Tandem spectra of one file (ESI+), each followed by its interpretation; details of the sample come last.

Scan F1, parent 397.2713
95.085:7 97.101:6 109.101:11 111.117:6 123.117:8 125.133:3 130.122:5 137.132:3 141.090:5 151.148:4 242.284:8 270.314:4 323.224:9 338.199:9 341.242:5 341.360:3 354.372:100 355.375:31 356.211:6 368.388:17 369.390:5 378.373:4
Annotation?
By mass alone: 123.117 C9H15+, 111.117 C8H15+, 109.101 C8H13+, 97.101 C7H13+, 95.085 C7H11+. tR 2016 s.

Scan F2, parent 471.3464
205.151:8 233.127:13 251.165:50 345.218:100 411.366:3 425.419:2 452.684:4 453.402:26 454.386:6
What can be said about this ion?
Composition C30H47O4+; not identified further. A better scan would help confirm this. Some main peaks are unassigned, so the spectrum may be mixed. tR 2018 s.

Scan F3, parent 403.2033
118.122:4 193.085:3 197.036:9[C9H10O3P+] 286.310:4 291.077:40[C15H16O4P+ (C8H16 lost)] 347.140:100[C19H24O4P+ (C4H8 lost)] 403.203:86[C23H32O4P+ (precursor)]
What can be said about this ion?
Best ion formula, uncertain: C23H32O4P+. tR 2058 s.
Possible structures for C23H31O4P [M+H]+ (probability): Cc1cc2c(c(C(C)(C)C)c1)OP(=O)(O)Oc1c(cc(C)cc1C(C)(C)C)C2 (0.16); none of these (0.84)

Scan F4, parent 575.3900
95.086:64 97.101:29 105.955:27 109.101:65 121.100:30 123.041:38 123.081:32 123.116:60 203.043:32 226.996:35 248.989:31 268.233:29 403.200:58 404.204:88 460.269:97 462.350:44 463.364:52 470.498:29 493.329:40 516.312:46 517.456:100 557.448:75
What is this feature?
By mass alone: 109.101 C8H13+, 97.101 C7H13+, 95.086 C7H11+. tR 2076 s.

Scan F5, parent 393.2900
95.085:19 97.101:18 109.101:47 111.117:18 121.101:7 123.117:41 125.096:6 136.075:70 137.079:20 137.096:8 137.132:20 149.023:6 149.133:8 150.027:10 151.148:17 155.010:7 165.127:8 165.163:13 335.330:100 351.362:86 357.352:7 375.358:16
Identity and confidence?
By mass alone: 151.148 C11H19+, 149.133 C11H17+, 137.132 C10H17+, 123.117 C9H15+, 121.101 C9H13+, 111.117 C8H15+, 109.101 C8H13+, 97.101 C7H13+, 95.085 C7H11+. tR 2084 s.

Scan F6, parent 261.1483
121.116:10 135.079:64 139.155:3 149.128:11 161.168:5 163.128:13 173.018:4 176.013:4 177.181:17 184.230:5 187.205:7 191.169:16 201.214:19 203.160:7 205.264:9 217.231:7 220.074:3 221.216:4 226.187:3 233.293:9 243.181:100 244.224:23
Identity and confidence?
Composition C16H21O3+; not identified further. A better scan would help confirm this. Some main peaks are unassigned, so the spectrum may be mixed. tR 2093 s.

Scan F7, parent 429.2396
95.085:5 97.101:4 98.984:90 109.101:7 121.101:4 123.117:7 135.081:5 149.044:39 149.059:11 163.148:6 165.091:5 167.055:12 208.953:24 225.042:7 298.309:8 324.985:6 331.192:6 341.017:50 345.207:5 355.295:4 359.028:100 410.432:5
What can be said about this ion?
Reads as siloxane background ion. tR 2098 s.

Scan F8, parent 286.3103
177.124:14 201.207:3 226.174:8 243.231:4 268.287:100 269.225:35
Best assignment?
Best ion formula, uncertain: C18H40NO+. A better scan would help confirm this. tR 2102 s.

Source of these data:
Source: Homo sapiens
Instrument: LTQ Orbitrap Velos
Run details: time: 24 h; material: primary lung fibroblasts; treatment: icMERS-CoV infection; method: lipidomics LC-MS/MS, HSST3 column, positive mode
Project: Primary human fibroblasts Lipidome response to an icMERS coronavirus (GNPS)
